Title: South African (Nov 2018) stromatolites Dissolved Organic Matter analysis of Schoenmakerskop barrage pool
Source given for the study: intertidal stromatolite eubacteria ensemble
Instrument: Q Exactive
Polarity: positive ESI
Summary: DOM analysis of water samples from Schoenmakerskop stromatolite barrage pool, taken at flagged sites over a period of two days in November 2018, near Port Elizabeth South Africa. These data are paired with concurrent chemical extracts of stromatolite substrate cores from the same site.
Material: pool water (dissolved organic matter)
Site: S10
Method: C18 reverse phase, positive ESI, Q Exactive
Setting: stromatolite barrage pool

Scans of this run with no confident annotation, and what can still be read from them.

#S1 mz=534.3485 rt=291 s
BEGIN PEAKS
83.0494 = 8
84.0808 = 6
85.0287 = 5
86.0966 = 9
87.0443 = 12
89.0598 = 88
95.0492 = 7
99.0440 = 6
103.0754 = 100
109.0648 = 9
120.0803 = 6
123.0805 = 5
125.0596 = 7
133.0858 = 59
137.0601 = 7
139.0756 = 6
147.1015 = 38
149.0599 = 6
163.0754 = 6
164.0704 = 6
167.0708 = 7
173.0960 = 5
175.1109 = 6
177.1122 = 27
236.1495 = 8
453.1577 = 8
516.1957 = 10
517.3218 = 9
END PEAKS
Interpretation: [M+NH4]+ of C23H48O12, probably COCCOCCOCCOCCOCCOCCOCCOCCOCCOCCOCCO. Confidence 0.73.
Peak assignments: 517.3218: C23H49O12+; 236.1495: C10H22NO5+; 177.1122: C8H17O4+; 175.1109: C12H15O+; 173.0960: C12H13O+; 167.0708: C9H11O3+; 164.0704: C9H10NO2+; 163.0754: C10H11O2+; 149.0599: C9H9O2+; 147.1015: C7H15O3+ (piece *CCOCCOCCOC); 139.0756: C8H11O2+; 137.0601: C8H9O2+; 133.0858: C6H13O3+; 125.0596: C7H9O2+; 123.0805: C8H11O+; 109.0648: C7H9O+; 103.0754: C5H11O2+ (piece *CCOCCOC); 99.0440: C5H7O2+; 95.0492: C6H7O+; 89.0598: C4H9O2+; 87.0443: C4H7O2+; 85.0287: C4H5O2+; 83.0494: C5H7O+
Ranked candidates for C23H48O12 [M+NH4]+: COCCOCCOCCOCCOCCOCCOCCOCCOCCOCCOCCO, p=73%; not listed, p=27%

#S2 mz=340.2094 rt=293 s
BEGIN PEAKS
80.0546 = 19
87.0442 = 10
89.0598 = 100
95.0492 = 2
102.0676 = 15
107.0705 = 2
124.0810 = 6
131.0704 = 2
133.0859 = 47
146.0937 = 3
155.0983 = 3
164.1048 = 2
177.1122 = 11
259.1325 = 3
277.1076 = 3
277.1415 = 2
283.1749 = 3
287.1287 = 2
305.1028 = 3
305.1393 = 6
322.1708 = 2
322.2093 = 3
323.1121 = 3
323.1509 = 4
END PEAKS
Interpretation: By mass alone: 133.0859 C6H13O3+, 89.0598 C4H9O2+, 87.0442 C4H7O2+. No confident formula. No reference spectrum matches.

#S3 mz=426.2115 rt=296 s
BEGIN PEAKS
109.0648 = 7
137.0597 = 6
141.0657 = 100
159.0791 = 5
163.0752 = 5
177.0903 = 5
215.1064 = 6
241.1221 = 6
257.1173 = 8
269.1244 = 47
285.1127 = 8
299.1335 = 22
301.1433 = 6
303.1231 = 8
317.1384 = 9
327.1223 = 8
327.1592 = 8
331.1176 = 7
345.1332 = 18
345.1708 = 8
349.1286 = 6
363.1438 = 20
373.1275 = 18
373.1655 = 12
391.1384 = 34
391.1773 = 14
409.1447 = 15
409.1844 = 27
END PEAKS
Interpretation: Losses from the precursor: NH3 to 409.1844. By mass alone: 141.0657 C6H9N2O2+, 137.0597 C8H9O2+, 109.0648 C7H9O+. No confident formula. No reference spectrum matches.

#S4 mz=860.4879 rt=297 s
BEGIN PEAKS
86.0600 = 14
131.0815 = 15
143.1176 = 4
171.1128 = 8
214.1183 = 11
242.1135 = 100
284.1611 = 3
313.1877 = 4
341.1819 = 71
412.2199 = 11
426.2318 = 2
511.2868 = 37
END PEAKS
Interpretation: By mass alone: 171.1128 C8H15N2O2+, 131.0815 C5H11N2O2+, 86.0600 C4H8NO+. No confident formula. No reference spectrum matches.

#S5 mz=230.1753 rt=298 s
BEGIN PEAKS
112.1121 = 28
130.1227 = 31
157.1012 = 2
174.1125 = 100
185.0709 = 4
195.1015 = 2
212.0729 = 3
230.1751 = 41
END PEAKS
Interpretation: [M+H]+ of C12H23NO3, probably Icaridin, CCC(C)OC(=O)N1CCCCC1CCO. Confidence 0.81.
Peak assignments: 230.1751: C12H24NO3+ precursor; 174.1125: C8H16NO3+ (piece *OC(=O)N1CCCCC1CCO); 130.1227: C7H16NO+ (piece *N1CCCCC1CCO); 112.1121: C7H14N+
Ranked candidates for C12H23NO3 [M+H]+: Icaridin, CCC(C)OC(=O)N1CCCCC1CCO, p=81%; not listed, p=19%

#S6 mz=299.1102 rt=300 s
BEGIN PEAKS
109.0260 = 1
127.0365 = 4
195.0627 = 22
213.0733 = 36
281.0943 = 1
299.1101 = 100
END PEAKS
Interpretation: [M+Na]+ of C12H20O7, probably 3R-[3R-(3R-Hydroxybutyryloxy)-butyryloxy)buteric acid, CC(O)CC(=O)OC(C)CC(=O)OC(C)CC(=O)O. Confidence 0.71.
Peak assignments: 299.1101: C12H20NaO7+ precursor; 213.0733: C8H14NaO5+; 195.0627: C8H12NaO4+; 127.0365: C4H8NaO3+
Ranked candidates for C12H20O7 [M+Na]+: 3R-[3R-(3R-Hydroxybutyryloxy)-butyryloxy)buteric acid, CC(O)CC(=O)OC(C)CC(=O)OC(C)CC(=O)O, p=71%; not listed, p=29%

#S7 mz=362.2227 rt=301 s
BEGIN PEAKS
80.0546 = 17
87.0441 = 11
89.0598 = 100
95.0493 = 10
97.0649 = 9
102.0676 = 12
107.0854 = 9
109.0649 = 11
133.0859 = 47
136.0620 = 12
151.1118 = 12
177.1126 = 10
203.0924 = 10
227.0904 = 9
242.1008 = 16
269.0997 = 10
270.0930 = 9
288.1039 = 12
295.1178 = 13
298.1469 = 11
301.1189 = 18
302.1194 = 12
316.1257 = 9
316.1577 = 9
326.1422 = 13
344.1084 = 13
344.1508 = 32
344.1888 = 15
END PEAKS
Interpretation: By mass alone: 151.1118 C10H15O+, 136.0620 C5H6N5+, 133.0859 C6H13O3+, 109.0649 C7H9O+, 107.0854 C8H11+, 97.0649 C6H9O+, 95.0493 C6H7O+, 89.0598 C4H9O2+, 87.0441 C4H7O2+. No confident formula. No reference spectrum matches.

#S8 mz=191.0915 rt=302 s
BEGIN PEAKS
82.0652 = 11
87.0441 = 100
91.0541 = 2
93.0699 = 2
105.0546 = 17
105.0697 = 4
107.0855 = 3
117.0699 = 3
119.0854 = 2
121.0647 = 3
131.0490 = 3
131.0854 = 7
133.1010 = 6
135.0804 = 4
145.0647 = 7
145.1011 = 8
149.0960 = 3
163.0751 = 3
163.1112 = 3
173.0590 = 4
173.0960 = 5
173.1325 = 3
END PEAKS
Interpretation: C8H15O5+; most likely C8H14O5 as [M+H]+. No structure assigned. Confidence 0.77.
Peak assignments: 105.0546: C4H9O3+; 87.0441: C4H7O2+

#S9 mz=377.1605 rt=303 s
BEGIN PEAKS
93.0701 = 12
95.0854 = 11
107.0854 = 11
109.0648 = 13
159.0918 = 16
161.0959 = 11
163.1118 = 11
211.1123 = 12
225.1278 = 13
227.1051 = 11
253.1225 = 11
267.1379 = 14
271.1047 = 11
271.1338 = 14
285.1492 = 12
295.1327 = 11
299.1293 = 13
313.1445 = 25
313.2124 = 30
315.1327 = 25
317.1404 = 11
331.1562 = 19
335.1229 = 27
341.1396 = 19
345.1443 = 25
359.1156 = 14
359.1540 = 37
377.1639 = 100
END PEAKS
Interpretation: Losses from the precursor: 2 H2O to 341.1396, CH2O2 + H2O to 313.1445. By mass alone: 163.1118 C11H15O+, 159.0918 C10H11N2+, 109.0648 C7H9O+, 107.0854 C8H11+, 95.0854 C7H11+, 93.0701 C7H9+. No confident formula. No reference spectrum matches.

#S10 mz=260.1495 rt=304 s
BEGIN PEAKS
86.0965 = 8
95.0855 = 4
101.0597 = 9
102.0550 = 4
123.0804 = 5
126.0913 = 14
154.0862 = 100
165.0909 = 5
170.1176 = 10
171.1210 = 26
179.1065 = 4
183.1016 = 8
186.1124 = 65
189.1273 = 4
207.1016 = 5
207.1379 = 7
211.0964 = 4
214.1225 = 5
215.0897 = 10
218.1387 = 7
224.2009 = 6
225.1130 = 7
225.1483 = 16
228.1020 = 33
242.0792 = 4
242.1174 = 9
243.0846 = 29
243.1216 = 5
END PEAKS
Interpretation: C12H22NO5+; most likely C12H21NO5 as [M+H]+. No structure assigned. Confidence 0.78.
Peak assignments: 243.1216: C12H19O5+; 225.1130: C12H17O4+; 218.1387: C10H20NO4+; 207.1016: C12H15O3+; 186.1124: C9H16NO3+; 183.1016: C10H15O3+; 170.1176: C9H16NO2+; 165.0909: C10H13O2+; 154.0862: C8H12NO2+; 126.0913: C7H12NO+; 123.0804: C8H11O+; 102.0550: C4H8NO2+; 101.0597: C5H9O2+; 95.0855: C7H11+; 86.0965: C5H12N+

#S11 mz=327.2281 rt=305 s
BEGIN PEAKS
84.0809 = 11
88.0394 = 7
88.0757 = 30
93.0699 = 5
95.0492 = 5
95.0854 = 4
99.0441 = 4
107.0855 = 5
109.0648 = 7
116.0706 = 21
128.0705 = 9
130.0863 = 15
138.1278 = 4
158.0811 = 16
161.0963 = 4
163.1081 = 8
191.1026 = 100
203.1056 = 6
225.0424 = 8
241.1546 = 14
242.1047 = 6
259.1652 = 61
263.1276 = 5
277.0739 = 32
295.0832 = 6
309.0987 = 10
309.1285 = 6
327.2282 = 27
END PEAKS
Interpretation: Losses from the precursor: C5H8 to 259.1652. By mass alone: 163.1081 C6H15N2O3+, 158.0811 C7H12NO3+, 130.0863 C6H12NO2+, 128.0705 C6H10NO2+, 116.0706 C5H10NO2+, 109.0648 C7H9O+, 88.0757 C4H10NO+, 88.0394 C3H6NO2+, 84.0809 C5H10N+. No confident formula. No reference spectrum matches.

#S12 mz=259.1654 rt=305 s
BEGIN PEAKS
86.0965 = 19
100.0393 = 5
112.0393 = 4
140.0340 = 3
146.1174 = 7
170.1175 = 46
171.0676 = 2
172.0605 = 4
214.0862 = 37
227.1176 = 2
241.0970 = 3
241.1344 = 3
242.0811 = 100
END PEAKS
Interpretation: C12H23N2O4+; most likely C12H22N2O4 as [M+H]+. No structure assigned. Some main peaks are unassigned, so the spectrum may be mixed.

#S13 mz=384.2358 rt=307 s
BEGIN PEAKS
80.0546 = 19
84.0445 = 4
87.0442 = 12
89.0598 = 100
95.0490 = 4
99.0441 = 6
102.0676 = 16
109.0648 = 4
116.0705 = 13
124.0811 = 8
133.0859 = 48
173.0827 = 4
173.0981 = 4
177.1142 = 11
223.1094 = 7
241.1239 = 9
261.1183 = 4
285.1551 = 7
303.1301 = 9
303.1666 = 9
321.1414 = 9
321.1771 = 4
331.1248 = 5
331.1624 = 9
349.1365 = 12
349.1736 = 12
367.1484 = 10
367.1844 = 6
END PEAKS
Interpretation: Best ion formula, uncertain: C18H35NNaO6+. This ion alone may not settle the call. Confidence 0.52.
Peak assignments: 177.1142: C11H15NO+•; 133.0859: C6H13O3+; 116.0705: C5H10NO2+; 109.0648: C7H9O+; 99.0441: C5H7O2+; 89.0598: C4H9O2+; 87.0442: C4H7O2+; 84.0445: C4H6NO+

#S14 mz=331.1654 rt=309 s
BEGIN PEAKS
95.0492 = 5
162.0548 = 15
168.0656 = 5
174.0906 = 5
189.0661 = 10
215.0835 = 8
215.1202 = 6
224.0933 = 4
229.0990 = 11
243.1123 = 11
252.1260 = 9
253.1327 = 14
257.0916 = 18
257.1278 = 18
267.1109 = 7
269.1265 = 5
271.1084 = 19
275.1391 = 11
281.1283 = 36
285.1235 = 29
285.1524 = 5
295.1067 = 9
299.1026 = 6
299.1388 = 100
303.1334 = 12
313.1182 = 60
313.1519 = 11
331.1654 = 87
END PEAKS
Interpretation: C18H23N2O4+; most likely C18H22N2O4 as [M+H]+. No structure assigned. Confidence 0.76.
Peak assignments: 331.1654: C18H23N2O4+ precursor; 303.1334: C16H19N2O4+; 299.1388: C17H19N2O3+; 285.1235: C16H17N2O3+; 281.1283: C17H17N2O2+; 275.1391: C15H19N2O3+; 271.1084: C15H15N2O3+; 257.1278: C15H17N2O2+; 257.0916: C14H13N2O3+; 253.1327: C16H17N2O+; 243.1123: C14H15N2O2+; 189.0661: C10H9N2O2+; 174.0906: C11H12NO+; 168.0656: C8H10NO3+; 162.0548: C9H8NO2+; 95.0492: C6H7O+

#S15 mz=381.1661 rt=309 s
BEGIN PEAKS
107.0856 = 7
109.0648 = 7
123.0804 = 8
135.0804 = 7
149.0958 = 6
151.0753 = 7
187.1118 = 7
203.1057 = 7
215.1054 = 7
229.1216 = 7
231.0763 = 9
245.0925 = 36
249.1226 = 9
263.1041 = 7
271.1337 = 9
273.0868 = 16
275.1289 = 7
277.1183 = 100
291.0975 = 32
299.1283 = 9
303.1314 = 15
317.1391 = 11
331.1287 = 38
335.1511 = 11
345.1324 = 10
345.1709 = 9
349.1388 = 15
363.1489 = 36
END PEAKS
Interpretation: Best ion formula, uncertain: C18H25N2O7+. Confidence 0.65.
Peak assignments: 349.1388: C17H21N2O6+; 331.1287: C17H19N2O5+; 303.1314: C13H21NO7+•; 291.0975: C14H15N2O5+; 277.1183: C14H17N2O4+; 271.1337: C17H19O3+; 249.1226: C13H17N2O3+; 245.0925: C13H13N2O3+; 231.0763: C12H11N2O3+; 229.1216: C15H17O2+; 203.1057: C13H15O2+; 187.1118: C13H15O+; 151.0753: C9H11O2+; 149.0958: C10H13O+; 135.0804: C9H11O+; 123.0804: C8H11O+; 109.0648: C7H9O+; 107.0856: C8H11+

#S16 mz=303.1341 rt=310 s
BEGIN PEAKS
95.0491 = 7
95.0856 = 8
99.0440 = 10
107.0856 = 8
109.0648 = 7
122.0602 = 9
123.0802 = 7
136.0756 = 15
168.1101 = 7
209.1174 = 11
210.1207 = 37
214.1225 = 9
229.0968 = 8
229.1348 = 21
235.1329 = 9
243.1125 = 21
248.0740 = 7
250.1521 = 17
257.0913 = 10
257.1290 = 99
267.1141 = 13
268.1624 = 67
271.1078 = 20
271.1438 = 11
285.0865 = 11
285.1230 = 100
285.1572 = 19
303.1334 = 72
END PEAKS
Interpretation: C16H19N2O4+; most likely C16H18N2O4 as [M+H]+. No structure assigned. Confidence 0.70.
Peak assignments: 303.1334: C16H19N2O4+ precursor; 285.1230: C16H17N2O3+; 271.1078: C15H15N2O3+; 257.1290: C15H17N2O2+; 257.0913: C14H13N2O3+; 243.1125: C14H15N2O2+; 235.1329: C14H19O3+; 229.0968: C13H13N2O2+; 214.1225: C14H16NO+; 209.1174: C12H17O3+; 136.0756: C8H10NO+; 123.0802: C8H11O+; 122.0602: C7H8NO+; 109.0648: C7H9O+; 107.0856: C8H11+; 99.0440: C5H7O2+; 95.0856: C7H11+; 95.0491: C6H7O+

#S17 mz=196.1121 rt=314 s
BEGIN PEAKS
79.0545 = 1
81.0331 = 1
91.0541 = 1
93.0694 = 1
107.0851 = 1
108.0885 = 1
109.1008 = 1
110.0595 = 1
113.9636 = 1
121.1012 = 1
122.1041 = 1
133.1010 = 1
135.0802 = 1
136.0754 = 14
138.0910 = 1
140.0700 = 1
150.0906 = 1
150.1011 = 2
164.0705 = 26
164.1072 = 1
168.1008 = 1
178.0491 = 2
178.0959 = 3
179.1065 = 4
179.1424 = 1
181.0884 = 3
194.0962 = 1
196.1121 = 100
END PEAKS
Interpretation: Best ion formula, uncertain: C14H14N+. This ion alone may not settle the call.

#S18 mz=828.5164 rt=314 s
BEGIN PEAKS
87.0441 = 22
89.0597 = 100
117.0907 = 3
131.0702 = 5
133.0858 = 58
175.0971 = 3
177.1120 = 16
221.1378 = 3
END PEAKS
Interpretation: [M+NH4]+ of C36H74O19, probably OCCOCCOCCOCCOCCOCCOCCOCCOCCOCCOCCOCCOCCOCCOCCOCCOCCOCCO. Likely class: Organooxygen compounds. Confidence 0.70.
Peak assignments: 177.1120: C8H17O4+ (piece *CCOCCOCCOCCO); 133.0858: C6H13O3+ (piece *CCOCCOCCO); 131.0702: C6H11O3+; 89.0597: C4H9O2+ (piece *CCOCCO); 87.0441: C4H7O2+
Ranked candidates for C36H74O19 [M+NH4]+: OCCOCCOCCOCCOCCOCCOCCOCCOCCOCCOCCOCCOCCOCCOCCOCCOCCOCCO, p=70%; not listed, p=30%

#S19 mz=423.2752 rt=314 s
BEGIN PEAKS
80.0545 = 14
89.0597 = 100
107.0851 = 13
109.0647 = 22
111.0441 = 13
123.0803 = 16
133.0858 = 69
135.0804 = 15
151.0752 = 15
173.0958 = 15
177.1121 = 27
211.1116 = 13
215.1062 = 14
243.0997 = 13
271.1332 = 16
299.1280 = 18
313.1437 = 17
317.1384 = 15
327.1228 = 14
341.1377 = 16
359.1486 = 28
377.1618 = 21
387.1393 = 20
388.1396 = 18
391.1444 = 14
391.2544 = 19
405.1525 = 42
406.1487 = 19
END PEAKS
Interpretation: By mass alone: 135.0804 C9H11O+, 133.0858 C6H13O3+, 123.0803 C8H11O+, 111.0441 C6H7O2+, 109.0647 C7H9O+, 107.0851 C8H11+, 89.0597 C4H9O2+. No confident formula. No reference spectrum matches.
